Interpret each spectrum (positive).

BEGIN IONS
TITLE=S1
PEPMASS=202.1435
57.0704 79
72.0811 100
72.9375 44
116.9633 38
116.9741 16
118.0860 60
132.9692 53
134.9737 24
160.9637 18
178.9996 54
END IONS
Ion C10H20NO3+, likely [M+H]+ of C10H19NO3; structure open. Much of the strong signal is not assigned to this ion. It comes off at 2.4 min.

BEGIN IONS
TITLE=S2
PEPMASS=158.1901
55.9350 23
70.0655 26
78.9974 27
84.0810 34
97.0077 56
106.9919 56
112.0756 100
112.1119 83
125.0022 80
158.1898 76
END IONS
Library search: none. No formula scored well. It comes off at 2.5 min.

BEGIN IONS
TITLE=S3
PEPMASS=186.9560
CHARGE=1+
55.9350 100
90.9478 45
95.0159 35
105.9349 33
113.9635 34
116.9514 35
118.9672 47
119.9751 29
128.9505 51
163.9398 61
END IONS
Reads as inorganic or metal-containing ion. It comes off at 2.5 min.

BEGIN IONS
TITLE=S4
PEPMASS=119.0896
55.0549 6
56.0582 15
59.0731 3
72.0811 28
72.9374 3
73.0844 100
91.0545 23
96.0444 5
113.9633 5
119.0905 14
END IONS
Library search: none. No formula scored well. Losses from the precursor: CH2O2 to 73.0844. It comes off at 2.5 min.

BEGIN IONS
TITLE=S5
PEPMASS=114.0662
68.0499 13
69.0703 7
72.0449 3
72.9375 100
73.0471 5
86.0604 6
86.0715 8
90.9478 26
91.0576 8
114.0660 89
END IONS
Best ion formula, uncertain: C4H8N3O+. This scan alone may not settle the call. It comes off at 2.5 min.

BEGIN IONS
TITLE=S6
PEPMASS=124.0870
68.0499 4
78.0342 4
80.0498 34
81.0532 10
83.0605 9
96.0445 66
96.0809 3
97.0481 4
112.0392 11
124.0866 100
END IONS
The ion is C6H10N3+. This scan alone may not settle the call. It comes off at 2.5 min.

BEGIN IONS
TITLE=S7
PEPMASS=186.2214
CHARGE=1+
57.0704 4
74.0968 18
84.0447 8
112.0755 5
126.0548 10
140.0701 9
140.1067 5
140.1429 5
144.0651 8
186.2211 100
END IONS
Best ion formula, uncertain: C12H28N+. The call may need more than this one scan. It comes off at 2.5 min.

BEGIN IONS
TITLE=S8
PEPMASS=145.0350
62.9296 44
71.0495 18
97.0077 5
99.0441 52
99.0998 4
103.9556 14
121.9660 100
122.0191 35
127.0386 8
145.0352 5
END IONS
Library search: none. No formula scored well. It comes off at 2.5 min.

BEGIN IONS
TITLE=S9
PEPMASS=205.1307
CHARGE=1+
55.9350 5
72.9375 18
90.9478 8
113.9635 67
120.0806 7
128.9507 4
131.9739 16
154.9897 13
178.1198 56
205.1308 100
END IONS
The ion is C10H18N2NaO+. This ion alone may not settle the call. It comes off at 2.5 min.

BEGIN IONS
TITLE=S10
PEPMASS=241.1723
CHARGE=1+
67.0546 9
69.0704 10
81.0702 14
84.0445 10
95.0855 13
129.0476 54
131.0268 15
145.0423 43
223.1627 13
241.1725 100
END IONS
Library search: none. No formula scored well. Losses from the precursor: H2O to 223.1627. Low-mass fragments fit 95.0855 C7H11+, 81.0702 C6H9+, 69.0704 C5H9+, 67.0546 C5H7+. It comes off at 2.5 min.

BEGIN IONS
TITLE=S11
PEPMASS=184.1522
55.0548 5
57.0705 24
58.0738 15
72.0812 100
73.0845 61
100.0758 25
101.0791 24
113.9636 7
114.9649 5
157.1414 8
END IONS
Ion C10H19N2O+, likely [M+H]+ of C10H18N2O; structure open. What was isolated is the M+1 isotope of that ion. It comes off at 2.5 min.

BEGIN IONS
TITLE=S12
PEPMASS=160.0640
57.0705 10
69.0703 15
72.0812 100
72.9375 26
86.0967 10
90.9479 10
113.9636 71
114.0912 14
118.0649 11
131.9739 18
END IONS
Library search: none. No formula scored well. Low-mass fragments fit 118.0649 C8H8N+, 72.0812 C4H10N+, 69.0703 C5H9+, 57.0705 C4H9+. It comes off at 2.6 min.

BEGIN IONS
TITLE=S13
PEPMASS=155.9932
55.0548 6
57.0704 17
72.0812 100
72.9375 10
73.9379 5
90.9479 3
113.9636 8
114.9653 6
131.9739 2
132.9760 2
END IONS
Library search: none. No formula scored well. It comes off at 2.6 min.

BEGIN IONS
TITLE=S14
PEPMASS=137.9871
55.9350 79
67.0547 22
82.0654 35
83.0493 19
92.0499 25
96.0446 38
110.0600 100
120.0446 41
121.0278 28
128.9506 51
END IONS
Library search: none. No formula scored well. It comes off at 2.6 min.

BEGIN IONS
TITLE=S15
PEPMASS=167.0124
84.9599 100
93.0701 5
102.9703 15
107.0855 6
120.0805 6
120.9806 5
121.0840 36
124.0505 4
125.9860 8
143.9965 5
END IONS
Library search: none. No formula scored well. It comes off at 2.6 min.

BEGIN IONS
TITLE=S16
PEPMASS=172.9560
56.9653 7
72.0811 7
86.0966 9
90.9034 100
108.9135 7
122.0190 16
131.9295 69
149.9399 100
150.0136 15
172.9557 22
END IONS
Reads as inorganic or metal-containing ion. It comes off at 2.6 min.

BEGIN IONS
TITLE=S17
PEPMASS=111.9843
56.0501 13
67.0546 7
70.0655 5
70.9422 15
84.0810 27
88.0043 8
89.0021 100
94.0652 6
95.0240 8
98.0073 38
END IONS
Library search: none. No formula scored well. It comes off at 2.6 min.

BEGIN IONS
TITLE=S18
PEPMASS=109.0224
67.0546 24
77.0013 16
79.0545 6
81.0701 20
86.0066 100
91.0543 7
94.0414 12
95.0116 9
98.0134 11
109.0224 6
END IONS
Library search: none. No formula scored well. It comes off at 2.6 min.

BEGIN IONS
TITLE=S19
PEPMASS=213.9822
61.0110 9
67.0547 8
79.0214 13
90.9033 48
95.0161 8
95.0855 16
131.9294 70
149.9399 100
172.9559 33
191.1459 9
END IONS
Reads as inorganic or metal-containing ion. It comes off at 2.6 min.

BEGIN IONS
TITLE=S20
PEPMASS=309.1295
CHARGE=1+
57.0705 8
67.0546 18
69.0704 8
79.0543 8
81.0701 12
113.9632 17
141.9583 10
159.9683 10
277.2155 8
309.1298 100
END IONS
Best ion formula, uncertain: C14H22NaO6+. The call may need more than this one scan. It comes off at 2.6 min.
Fragment ions: 57.0705: C4H9+; 67.0546: C5H7+; 69.0704: C5H9+; 79.0543: C6H7+; 81.0701: C6H9+; 309.1298: precursor

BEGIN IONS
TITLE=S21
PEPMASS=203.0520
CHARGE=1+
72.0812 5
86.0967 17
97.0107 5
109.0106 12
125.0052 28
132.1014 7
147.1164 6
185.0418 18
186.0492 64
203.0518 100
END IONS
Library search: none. No formula scored well. Losses from the precursor: H2O to 185.0418, C6H6 to 125.0052. It comes off at 2.7 min.

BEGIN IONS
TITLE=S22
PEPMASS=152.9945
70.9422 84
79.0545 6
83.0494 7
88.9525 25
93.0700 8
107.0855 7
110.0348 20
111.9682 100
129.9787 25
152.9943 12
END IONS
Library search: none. No formula scored well. It comes off at 2.7 min.

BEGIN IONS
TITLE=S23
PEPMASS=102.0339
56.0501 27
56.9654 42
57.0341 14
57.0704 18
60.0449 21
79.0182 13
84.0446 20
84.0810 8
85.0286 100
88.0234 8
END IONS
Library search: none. No formula scored well. It comes off at 2.7 min.

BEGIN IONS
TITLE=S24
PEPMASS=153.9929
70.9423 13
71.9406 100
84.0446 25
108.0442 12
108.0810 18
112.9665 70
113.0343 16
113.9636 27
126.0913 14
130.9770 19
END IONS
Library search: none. No formula scored well. It comes off at 2.7 min.

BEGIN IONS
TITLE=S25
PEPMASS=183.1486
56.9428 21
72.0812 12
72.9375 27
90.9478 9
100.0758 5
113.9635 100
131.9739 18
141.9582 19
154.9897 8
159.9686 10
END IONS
Reads as inorganic or metal-containing ion. It comes off at 2.7 min.

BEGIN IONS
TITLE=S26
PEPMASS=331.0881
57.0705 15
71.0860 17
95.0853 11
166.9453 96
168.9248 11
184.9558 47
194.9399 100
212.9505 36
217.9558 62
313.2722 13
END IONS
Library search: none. No formula scored well. Low-mass fragments fit 95.0853 C7H11+, 71.0860 C5H11+, 57.0705 C4H9+. It comes off at 2.7 min.

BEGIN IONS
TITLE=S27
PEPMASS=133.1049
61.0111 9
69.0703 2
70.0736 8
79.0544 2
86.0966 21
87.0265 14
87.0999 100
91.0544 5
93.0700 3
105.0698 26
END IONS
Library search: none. No formula scored well. Losses from the precursor: CH2O2 to 87.0999. It comes off at 2.7 min.

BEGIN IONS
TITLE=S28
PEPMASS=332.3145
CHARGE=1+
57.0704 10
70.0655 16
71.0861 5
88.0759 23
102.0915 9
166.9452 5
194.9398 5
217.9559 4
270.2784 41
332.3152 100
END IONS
Ion C19H42NO3+, likely [M+H]+ of C19H41NO3; structure open. Likely class: Organonitrogen compounds. It comes off at 2.7 min.
Possible structures for C19H41NO3 [M+H]+ (probability): CCCCCCCCCCCCCN(CCO)CCOCCO (in silico), p=20%; none of these, p=80%
Fragment ions: 57.0704: C4H9+; 70.0655: C4H8N+; 71.0861: C5H11+; 88.0759: C4H10NO+; 102.0915: C5H12NO+; 270.2784: C17H36NO+ (C2H6O2 lost); 332.3152: precursor

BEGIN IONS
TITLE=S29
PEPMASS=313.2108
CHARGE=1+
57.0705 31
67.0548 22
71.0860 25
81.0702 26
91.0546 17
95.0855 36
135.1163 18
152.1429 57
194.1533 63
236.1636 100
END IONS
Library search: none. Candidate ion formulas, none certain: C16H29N2O4+, score 0.77. The first would be C16H28N2O4 as [M+H]+. If C16H29N2O4+: fragment formulas: 236.1636 C14H22NO2+, 194.1533 C12H20NO+, 152.1429 C10H18N+, 135.1163 C10H15+, 95.0855 C7H11+, 91.0546 C7H7+, 81.0702 C6H9+, 71.0860 C5H11+, 67.0548 C5H7+, 57.0705 C4H9+. It comes off at 2.7 min.

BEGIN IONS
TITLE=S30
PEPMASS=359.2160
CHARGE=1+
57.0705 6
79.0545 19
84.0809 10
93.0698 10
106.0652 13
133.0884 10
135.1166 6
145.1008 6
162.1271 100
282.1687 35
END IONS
Ion C17H31N2O6+, likely [M+NH4]+ of C17H27NO6; structure open. It comes off at 2.7 min.
Fragment ions: 57.0705: C4H9+; 79.0545: C6H7+; 84.0809: C5H10N+; 93.0698: C7H9+; 106.0652: C7H8N+; 133.0884: C9H11N+•; 135.1166: C10H15+; 145.1008: C11H13+; 162.1271: C11H16N+; 282.1687: C15H24NO4+ (C2H7NO2 lost)

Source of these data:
Acquired on: Q Exactive Plus
Preparation in this study: Standard at 10 uM in 100% LC-MS-grade methanol, run on a C8 column, Q Exactive Plus.
Material: octadecenamide
Dose: 10 uM
Extract: 100% LC-MS-grade methanol
Method: C8 column, Q Exactive Plus
Run type: standard
Title: Wildling Project Octadecenamide Standard
